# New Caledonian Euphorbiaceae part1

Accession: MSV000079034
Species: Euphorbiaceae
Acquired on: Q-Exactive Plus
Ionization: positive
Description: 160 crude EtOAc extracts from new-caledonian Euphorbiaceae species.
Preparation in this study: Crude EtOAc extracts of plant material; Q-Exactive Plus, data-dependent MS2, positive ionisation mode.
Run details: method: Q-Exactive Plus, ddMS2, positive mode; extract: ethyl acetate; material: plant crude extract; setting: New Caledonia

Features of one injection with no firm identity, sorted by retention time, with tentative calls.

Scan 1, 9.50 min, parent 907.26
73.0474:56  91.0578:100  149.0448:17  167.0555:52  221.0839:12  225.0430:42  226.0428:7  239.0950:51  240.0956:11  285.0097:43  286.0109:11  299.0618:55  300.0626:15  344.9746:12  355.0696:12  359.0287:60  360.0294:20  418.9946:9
Likely siloxane background ion. (p = 0.95)

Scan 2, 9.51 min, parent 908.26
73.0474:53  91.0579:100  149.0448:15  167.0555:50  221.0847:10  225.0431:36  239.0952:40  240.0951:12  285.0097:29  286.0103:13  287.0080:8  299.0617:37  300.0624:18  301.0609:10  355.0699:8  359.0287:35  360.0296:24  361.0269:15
Fragments with one fitting formula: 149.0448 C5H9O5+.

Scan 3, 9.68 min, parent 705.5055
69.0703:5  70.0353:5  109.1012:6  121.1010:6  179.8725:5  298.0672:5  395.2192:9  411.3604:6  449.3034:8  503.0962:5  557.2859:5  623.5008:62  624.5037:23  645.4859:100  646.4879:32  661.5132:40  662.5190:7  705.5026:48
Fragments with one fitting formula: 109.1012 C8H13+.

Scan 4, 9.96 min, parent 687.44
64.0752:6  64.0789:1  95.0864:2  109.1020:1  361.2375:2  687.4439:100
Fragments with one fitting formula: 109.1020 C8H13+, 95.0864 C7H11+.

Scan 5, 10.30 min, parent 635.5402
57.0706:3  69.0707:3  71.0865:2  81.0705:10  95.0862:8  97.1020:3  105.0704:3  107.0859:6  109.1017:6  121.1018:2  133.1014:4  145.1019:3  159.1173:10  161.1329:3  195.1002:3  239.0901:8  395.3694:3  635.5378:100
Fragments with one fitting formula: 161.1329 C12H17+, 159.1173 C12H15+, 145.1019 C11H13+, 109.1017 C8H13+, 107.0859 C8H11+, 105.0704 C8H9+, 97.1020 C7H13+, 95.0862 C7H11+, 81.0705 C6H9+, 69.0707 C5H9+, 57.0706 C4H9+.

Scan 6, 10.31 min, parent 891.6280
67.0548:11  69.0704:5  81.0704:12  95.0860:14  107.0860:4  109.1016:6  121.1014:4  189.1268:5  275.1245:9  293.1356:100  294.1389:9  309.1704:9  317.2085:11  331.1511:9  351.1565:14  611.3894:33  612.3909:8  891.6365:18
Fragments with one fitting formula: 109.1016 C8H13+, 95.0860 C7H11+, 81.0704 C6H9+, 67.0548 C5H7+.

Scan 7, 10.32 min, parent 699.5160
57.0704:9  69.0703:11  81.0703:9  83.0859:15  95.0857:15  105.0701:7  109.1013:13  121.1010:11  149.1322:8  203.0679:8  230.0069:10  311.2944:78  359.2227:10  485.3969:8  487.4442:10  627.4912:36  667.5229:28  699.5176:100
Fragments with one fitting formula: 149.1322 C11H17+, 109.1013 C8H13+, 105.0701 C8H9+, 95.0857 C7H11+, 83.0859 C6H11+, 81.0703 C6H9+, 69.0703 C5H9+, 57.0704 C4H9+.

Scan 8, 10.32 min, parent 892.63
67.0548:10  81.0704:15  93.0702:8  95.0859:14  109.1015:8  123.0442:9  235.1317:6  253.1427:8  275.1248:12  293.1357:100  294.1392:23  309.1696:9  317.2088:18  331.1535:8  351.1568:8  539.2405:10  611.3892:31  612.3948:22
Fragments with one fitting formula: 123.0442 C7H7O2+, 109.1015 C8H13+, 95.0859 C7H11+, 93.0702 C7H9+, 81.0704 C6H9+, 67.0548 C5H7+.
